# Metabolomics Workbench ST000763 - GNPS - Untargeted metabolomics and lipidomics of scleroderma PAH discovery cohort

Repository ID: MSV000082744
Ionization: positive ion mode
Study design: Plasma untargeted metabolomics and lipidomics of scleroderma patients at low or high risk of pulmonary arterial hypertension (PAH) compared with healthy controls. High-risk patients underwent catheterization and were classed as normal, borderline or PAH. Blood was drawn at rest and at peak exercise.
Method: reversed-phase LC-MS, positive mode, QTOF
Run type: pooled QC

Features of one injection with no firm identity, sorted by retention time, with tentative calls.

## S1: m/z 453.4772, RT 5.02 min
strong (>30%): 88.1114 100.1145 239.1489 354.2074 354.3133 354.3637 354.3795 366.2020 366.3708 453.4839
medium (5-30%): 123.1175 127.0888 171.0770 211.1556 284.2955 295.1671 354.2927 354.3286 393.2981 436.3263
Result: Small ions: 123.1175 C9H15+, 88.1114 C5H14N+.

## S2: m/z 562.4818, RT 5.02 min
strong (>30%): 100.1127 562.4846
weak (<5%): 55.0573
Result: Formula candidates: C35H64NO4+ 0.65. Small ions: 100.1127 C6H14N+.

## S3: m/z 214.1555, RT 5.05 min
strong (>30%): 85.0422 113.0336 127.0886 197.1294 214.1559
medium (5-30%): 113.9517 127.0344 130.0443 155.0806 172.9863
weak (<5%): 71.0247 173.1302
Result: Likely formula C10H19N3O2 ([M+H]+, ion C10H20N3O2+). This scan alone may not settle the call.
Peaks:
m/z 214.1559 precursor
m/z 197.1294 C10H17N2O2+ loss of NH3
m/z 155.0806 C7H11N2O2+ loss of C3H9N
m/z 113.0336 C4H5N2O2+
m/z 71.0247 C2H3N2O+

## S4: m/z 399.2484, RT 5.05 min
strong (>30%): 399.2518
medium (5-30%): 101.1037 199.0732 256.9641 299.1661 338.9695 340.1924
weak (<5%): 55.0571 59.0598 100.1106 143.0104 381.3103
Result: The ion is C18H40O7P+.

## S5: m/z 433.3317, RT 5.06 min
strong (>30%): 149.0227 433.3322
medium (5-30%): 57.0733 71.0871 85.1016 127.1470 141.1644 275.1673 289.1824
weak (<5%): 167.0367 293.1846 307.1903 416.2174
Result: The ion is C27H45O4+. This scan alone may not settle the call.
Peaks:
m/z 433.3322 precursor
m/z 307.1903 C18H27O4+
m/z 149.0227 C8H5O3+
m/z 141.1644 C10H21+
m/z 127.1470 C9H19+
m/z 85.1016 C6H13+

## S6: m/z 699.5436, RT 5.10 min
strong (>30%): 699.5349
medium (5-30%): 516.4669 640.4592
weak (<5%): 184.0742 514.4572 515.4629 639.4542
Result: Formula candidates: C39H76N2O6P+ 0.21.

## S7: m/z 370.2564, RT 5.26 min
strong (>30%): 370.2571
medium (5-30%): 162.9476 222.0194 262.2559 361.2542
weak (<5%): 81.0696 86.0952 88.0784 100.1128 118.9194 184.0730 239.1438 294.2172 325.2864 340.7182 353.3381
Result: Small ions: 100.1128 C6H14N+, 81.0696 C6H9+.

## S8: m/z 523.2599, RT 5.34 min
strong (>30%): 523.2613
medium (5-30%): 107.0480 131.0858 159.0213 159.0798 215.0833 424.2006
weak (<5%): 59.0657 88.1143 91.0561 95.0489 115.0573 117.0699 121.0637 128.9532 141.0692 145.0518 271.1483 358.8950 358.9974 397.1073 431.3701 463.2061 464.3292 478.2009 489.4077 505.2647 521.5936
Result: Small ions: 131.0858 C10H11+, 117.0699 C9H9+.

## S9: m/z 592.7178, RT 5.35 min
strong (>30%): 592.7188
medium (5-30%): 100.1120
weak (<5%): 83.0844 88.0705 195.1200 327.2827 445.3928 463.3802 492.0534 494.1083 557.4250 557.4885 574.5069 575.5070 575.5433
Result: Small ions: 100.1120 C6H14N+, 83.0844 C6H11+.

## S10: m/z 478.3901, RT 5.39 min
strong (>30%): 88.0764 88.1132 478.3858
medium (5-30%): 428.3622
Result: Ion formula probably C29H52NO4+. This scan alone may not settle the call.

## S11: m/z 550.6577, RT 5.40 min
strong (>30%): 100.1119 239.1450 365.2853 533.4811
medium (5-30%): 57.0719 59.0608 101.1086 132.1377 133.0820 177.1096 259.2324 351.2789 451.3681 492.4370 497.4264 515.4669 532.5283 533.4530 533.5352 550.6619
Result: Small ions: 132.1377 C7H18NO+, 100.1119 C6H14N+, 59.0608 C2H7N2+.

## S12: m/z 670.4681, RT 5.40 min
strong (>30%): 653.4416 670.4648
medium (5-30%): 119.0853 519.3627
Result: Likely formula C40H60O7 ([M+NH4]+, ion C40H64NO7+).
Possible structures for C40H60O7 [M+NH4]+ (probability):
30% CCCCCCCCCCCCCCCCCC(=O)OCC(O)C1OC(c2ccc(C)cc2)OC2COC(c3ccc(C)cc3)OC21
3% CCCCCCCCCCCCCCCCCC(=O)OCC(O)C1OC(c2ccc(C)c(C)c2)OC2COC(c3ccccc3)OC21 (in silico)
3% CCCCCCCCCCCCCCCC(=O)OCC(O)C1OC(c2ccc(CC)cc2)OC2COC(c3ccc(CC)cc3)OC21 (in silico)
64% something else
Peaks:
m/z 670.4648 precursor
m/z 653.4416 C40H61O7+ loss of NH3
m/z 119.0853 C9H11+

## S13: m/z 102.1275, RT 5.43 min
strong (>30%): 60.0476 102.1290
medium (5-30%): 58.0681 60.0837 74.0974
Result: Likely formula C6H15N ([M+H]+, ion C6H16N+).

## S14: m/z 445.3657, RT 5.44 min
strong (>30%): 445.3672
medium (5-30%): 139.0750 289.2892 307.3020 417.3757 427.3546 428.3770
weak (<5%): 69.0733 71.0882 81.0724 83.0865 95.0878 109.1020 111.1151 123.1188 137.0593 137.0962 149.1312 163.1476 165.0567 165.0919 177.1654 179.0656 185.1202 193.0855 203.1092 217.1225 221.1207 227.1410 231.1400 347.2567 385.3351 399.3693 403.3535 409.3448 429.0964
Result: Ion formula probably C29H49O3+. This scan alone may not settle the call.

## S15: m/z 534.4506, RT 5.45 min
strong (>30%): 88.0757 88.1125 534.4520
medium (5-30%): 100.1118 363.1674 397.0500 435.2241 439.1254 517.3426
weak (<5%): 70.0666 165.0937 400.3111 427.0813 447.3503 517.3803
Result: Ion formula probably C33H60NO4+. This scan alone may not settle the call.
Peaks:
m/z 534.4520 precursor
m/z 100.1118 C6H14N+
m/z 88.1125 C5H14N+
m/z 88.0757 C4H10NO+

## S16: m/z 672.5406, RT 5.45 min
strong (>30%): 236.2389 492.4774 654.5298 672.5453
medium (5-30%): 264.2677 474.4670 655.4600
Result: Likely the lipid HexCer 32:1;O2 (C38H73NO8, [M+H]+).
Peaks:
m/z 672.5453 precursor
m/z 654.5298 C38H72NO7+ loss of H2O
m/z 492.4774 C32H62NO2+
m/z 474.4670 C32H60NO+
m/z 264.2677 C18H34N+
